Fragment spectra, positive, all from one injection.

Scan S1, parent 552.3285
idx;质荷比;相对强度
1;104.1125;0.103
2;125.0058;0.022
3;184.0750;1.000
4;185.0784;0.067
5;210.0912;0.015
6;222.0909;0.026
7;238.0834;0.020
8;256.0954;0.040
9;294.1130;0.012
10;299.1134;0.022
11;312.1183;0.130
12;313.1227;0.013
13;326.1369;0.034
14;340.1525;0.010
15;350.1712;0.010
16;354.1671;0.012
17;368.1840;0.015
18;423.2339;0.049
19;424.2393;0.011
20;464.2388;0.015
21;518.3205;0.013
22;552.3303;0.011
A weak lead: LPC 18:2;O2, C26H50NO9P, [M+H]+. Confidence 0.90. Retention time: 5.0 min.
Assigned peaks: 184.0750 C5H15NO4P+; 423.2339 C23H36O5P+; 552.3303 C26H51NO9P+ precursor

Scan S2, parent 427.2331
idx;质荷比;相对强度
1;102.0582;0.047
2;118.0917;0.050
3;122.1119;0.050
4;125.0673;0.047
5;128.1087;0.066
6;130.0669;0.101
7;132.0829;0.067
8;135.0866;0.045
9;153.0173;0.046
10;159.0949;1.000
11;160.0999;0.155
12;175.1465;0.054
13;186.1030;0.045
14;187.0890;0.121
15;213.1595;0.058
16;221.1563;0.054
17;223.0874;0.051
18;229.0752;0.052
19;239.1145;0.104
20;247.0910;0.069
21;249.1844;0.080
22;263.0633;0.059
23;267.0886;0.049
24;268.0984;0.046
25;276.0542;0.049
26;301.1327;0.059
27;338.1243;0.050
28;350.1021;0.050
By mass alone: 130.0669 C9H8N+, 128.1087 C7H14NO+. Retention time: 5.0 min.

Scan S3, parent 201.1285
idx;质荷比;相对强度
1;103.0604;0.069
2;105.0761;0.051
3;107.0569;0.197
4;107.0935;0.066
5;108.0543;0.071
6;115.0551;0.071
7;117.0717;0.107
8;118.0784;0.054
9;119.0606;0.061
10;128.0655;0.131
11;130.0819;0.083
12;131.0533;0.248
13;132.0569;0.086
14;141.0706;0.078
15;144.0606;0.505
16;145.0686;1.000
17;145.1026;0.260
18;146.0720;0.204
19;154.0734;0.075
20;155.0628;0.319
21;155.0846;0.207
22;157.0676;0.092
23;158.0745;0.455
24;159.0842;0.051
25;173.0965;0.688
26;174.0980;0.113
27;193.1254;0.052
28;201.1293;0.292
Tentative composition C14H17O+. The call may need more than this one scan. Some main peaks are unassigned, so the spectrum may be mixed. Retention time: 5.1 min.

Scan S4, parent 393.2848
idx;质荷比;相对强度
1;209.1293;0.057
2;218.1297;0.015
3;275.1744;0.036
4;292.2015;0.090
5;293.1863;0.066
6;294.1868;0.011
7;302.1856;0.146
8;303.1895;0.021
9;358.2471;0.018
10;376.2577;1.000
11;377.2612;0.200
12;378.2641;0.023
Tentative composition C21H37N4O3+. Another ion of the same compound would help confirm this. Retention time: 5.2 min.

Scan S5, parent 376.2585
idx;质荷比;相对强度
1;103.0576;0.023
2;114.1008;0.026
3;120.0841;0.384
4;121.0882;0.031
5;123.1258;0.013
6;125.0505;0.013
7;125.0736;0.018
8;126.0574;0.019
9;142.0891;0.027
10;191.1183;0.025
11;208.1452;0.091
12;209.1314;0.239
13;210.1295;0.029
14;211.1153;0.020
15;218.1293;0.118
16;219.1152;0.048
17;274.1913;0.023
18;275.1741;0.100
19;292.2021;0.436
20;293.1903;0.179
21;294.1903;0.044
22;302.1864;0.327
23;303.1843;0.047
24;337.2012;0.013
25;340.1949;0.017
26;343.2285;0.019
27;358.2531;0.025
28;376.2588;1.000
Tentatively CC(C)(C)C(=O)Nc1cc(NC(=O)C(C)(C)C)cc(NC(=O)C(C)(C)C)c1 (C21H33N3O3, [M+H]+). Confidence 0.54. Retention time: 5.3 min.
Assigned peaks: 191.1183 C11H15N2O+; 208.1452 C11H18N3O+; 218.1293 C12H16N3O+; 219.1152 C12H15N2O2+; 274.1913 C16H24N3O+; 292.2021 C16H26N3O2+; 302.1864 C17H24N3O2+; 303.1843 C18H25NO3+•; 358.2531 C21H32N3O2+; 376.2588 C21H34N3O3+ precursor
Possible structures for C21H33N3O3 [M+H]+ (probability): CC(C)(C)C(=O)Nc1cc(NC(=O)C(C)(C)C)cc(NC(=O)C(C)(C)C)c1 (54%); CC(=O)C(C)(C)Nc1cc(NC(C)(C)C(C)=O)cc(NC(C)(C)C(C)=O)c1 (3%); none of these (43%)

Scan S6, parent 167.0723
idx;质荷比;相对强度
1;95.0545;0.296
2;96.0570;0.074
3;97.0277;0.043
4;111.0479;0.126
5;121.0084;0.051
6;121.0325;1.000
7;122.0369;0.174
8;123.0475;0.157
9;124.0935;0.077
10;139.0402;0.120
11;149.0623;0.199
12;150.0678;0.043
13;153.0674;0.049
Mass differences fit H2O to 149.0623, C2H6O to 121.0325. Retention time: 5.4 min.

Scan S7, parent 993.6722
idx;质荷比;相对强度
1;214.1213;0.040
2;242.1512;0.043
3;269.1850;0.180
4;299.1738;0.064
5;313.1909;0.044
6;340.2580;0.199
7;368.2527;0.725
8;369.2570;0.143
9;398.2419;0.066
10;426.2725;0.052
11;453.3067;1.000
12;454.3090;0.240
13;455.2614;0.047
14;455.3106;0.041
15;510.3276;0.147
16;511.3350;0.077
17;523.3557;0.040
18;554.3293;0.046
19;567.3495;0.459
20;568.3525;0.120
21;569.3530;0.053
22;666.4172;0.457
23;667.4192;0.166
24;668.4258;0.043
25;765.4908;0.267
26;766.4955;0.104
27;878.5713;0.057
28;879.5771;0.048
Ion C49H89N10O11+, likely [M+H]+ of C49H88N10O11; structure open. Confidence 0.78. Retention time: 5.7 min.
Assigned peaks: 242.1512 C11H20N3O3+

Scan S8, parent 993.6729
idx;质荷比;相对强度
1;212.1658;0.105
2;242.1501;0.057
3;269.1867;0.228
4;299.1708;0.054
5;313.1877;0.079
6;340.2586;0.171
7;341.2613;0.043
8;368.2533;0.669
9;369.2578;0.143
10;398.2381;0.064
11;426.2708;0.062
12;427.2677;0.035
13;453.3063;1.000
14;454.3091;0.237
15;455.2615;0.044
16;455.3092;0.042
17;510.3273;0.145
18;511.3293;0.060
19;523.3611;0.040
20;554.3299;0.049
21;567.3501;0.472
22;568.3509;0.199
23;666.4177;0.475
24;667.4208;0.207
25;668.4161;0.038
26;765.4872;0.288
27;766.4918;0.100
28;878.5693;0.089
Ion C49H89N10O11+, likely [M+H]+ of C49H88N10O11; structure open. Confidence 0.78. Retention time: 5.7 min.
Assigned peaks: 212.1658 C12H22NO2+

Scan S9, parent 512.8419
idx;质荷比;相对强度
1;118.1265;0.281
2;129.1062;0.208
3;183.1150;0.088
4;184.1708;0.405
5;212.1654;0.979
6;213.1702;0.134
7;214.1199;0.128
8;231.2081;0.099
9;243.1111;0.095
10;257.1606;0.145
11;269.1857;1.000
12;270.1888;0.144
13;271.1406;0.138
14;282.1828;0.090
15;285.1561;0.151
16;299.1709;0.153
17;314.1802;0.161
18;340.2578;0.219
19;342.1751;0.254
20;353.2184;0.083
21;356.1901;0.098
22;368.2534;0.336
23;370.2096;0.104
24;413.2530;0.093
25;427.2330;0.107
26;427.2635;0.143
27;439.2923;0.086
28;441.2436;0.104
No confident match or formula. Retention time: 5.8 min.

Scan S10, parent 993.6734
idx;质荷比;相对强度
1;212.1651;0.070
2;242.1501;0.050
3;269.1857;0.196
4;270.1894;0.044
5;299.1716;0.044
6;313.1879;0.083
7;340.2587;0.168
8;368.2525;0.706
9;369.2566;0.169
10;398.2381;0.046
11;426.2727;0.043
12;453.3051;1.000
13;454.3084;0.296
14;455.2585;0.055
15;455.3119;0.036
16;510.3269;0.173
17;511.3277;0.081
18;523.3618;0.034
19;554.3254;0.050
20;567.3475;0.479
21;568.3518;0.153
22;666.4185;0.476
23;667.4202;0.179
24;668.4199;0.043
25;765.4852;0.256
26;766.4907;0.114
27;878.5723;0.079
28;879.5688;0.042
Ion C49H89N10O11+, likely [M+H]+ of C49H88N10O11; structure open. Confidence 0.78. Retention time: 5.9 min.
Assigned peaks: 212.1651 C12H22NO2+; 878.5723 C43H76N9O10+

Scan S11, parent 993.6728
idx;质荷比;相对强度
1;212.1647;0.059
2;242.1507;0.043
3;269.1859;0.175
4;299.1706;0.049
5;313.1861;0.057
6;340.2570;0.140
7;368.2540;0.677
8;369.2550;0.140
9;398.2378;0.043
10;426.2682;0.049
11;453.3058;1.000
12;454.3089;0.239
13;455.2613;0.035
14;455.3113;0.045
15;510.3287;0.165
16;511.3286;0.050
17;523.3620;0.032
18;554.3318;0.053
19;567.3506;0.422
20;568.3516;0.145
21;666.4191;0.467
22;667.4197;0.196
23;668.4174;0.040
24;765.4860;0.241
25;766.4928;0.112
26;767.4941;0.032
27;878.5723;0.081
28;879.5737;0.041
Ion C49H89N10O11+, likely [M+H]+ of C49H88N10O11; structure open. Confidence 0.78. Retention time: 6.0 min.
Assigned peaks: 242.1507 C11H20N3O3+; 766.4928 C40H68N3O11+; 878.5723 C43H76N9O10+

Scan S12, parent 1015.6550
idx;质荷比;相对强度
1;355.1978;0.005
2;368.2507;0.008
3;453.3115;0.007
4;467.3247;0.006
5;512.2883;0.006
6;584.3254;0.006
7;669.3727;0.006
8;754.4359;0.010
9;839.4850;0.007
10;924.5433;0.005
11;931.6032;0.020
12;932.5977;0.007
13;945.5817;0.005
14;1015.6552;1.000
Ion C49H88N10NaO11+, likely [M+Na]+ of C49H88N10O11; structure open. Another ion of the same compound would help confirm this. Confidence 0.72. Retention time: 6.0 min.
Assigned peaks: 839.4850 C43H68N4NaO11+; 945.5817 C44H78N10NaO11+; 1015.6552 C49H88N10NaO11+ precursor

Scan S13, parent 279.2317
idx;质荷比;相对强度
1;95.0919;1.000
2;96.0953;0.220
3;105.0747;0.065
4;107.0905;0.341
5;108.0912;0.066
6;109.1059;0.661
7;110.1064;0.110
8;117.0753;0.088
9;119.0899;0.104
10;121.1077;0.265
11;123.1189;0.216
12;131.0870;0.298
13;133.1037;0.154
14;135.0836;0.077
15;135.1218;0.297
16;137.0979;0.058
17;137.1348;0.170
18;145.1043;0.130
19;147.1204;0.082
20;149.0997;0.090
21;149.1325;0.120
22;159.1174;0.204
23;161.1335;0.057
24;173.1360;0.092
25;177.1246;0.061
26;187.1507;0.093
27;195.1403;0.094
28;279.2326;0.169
The ion is C18H31O2+. A better scan would help confirm this. Some main peaks are unassigned, so the spectrum may be mixed. Retention time: 6.0 min.

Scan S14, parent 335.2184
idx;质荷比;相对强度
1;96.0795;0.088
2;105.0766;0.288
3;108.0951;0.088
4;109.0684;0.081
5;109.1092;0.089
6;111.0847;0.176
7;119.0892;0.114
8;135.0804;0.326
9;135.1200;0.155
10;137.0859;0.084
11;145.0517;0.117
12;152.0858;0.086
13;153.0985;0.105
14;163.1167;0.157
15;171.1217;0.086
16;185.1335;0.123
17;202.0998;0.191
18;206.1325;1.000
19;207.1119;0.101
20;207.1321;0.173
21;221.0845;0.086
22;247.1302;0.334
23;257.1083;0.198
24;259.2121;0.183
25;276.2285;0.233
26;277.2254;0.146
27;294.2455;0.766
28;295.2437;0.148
Tentative composition C18H32NaO4+. A better scan would help confirm this. Some main peaks are unassigned, so the spectrum may be mixed. Retention time: 6.1 min.

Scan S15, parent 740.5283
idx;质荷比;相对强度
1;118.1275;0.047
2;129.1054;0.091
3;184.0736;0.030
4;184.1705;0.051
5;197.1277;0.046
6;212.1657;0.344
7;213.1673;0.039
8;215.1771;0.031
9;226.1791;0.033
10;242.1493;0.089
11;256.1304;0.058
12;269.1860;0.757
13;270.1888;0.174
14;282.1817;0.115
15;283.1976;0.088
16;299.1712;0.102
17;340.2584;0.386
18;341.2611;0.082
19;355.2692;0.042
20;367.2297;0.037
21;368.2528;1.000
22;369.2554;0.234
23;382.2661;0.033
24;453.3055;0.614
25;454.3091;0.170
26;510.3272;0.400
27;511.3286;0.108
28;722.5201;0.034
[M+H]+ of C37H69N7O8; a weak lead is Hypocrin NPDG A, CCCCCCCC(=O)NC(C)(C)C(=O)NCC(=O)NC(C(=O)NC(C)(C)C(=O)NCC(=O)NC(C(=O)NC(CO)CC(C)C)C(C)CC)C(C)C or something close to it. Confidence 0.52. Retention time: 6.1 min.
Assigned peaks: 184.1705 C11H22NO+; 212.1657 C12H22NO2+; 282.1817 C14H24N3O3+; 340.2584 C13H34N5O5+; 355.2692 C13H35N6O5+; 368.2528 C14H34N5O6+; 453.3055 C18H41N6O7+; 510.3272 C20H44N7O8+
Possible structures for C37H69N7O8 [M+H]+ (probability): Hypocrin NPDG A, CCCCCCCC(=O)NC(C)(C)C(=O)NCC(=O)NC(C(=O)NC(C)(C)C(=O)NCC(=O)NC(C(=O)NC(CO)CC(C)C)C(C)CC)C(C)C (33%); none of these (67%)

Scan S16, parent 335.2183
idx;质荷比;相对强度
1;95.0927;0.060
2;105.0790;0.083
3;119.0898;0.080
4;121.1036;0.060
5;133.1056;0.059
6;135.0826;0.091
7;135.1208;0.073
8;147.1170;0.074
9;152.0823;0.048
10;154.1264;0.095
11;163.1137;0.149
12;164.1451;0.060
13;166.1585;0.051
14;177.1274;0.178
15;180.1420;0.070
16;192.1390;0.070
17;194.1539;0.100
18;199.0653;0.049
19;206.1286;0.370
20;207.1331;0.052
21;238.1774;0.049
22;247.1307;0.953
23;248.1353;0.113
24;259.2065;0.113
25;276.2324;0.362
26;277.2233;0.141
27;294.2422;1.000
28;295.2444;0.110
The ion is C18H32NaO4+. Retention time: 6.1 min.

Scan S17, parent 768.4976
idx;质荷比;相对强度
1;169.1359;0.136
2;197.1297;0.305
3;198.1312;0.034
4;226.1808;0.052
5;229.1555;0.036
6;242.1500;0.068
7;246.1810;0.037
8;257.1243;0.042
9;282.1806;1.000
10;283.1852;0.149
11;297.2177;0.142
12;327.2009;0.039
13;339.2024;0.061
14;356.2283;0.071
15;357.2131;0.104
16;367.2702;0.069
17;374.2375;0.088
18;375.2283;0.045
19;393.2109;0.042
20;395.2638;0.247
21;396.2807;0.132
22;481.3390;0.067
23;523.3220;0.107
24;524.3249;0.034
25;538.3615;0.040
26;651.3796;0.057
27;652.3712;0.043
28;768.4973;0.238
Tentative composition C36H66N9O9+. Confidence 0.55. Retention time: 6.4 min.
Assigned peaks: 197.1297 C10H17N2O2+; 226.1808 C13H24NO2+; 523.3220 C20H43N8O8+; 651.3796 C31H51N6O9+; 652.3712 C30H50N7O9+; 768.4973 C36H66N9O9+ precursor

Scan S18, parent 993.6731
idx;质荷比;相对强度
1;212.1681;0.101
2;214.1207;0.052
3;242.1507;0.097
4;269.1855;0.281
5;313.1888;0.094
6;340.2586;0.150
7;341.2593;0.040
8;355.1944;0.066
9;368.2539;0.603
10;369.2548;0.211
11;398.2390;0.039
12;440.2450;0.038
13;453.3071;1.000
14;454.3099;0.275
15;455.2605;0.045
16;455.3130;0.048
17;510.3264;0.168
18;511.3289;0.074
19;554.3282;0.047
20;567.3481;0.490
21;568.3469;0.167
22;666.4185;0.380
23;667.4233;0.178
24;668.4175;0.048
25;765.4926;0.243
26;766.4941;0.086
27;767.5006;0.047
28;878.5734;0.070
Ion C49H89N10O11+, likely [M+H]+ of C49H88N10O11; structure open. Confidence 0.78. Retention time: 7.5 min.
Assigned peaks: 214.1207 C9H16N3O3+; 242.1507 C11H20N3O3+

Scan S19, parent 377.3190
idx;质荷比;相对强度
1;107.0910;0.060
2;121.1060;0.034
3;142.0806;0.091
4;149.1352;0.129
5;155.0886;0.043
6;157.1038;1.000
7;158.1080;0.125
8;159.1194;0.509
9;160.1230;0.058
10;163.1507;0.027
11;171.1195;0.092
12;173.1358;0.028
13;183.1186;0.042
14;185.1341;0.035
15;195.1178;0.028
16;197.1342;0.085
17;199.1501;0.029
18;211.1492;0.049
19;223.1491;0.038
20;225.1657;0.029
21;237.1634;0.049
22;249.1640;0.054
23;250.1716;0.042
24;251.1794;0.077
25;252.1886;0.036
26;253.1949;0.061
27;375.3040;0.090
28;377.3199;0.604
Tentative composition C28H41+. Another ion of the same compound would help confirm this. Some main peaks are unassigned, so the spectrum may be mixed. Retention time: 8.1 min.

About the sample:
Organism or sample type: Trachymyrmex septentrionalis fungus garden with Trichoderma
MS platform: impact
Study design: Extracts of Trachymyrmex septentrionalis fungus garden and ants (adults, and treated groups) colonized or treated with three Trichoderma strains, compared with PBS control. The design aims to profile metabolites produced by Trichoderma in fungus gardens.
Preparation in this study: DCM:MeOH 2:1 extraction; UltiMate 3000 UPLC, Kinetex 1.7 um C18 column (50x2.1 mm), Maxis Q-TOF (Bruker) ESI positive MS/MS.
Run details: treatment: Trichoderma sp. JKS1879; extract: dichloromethane-methanol 2:1; material: fungus garden
Data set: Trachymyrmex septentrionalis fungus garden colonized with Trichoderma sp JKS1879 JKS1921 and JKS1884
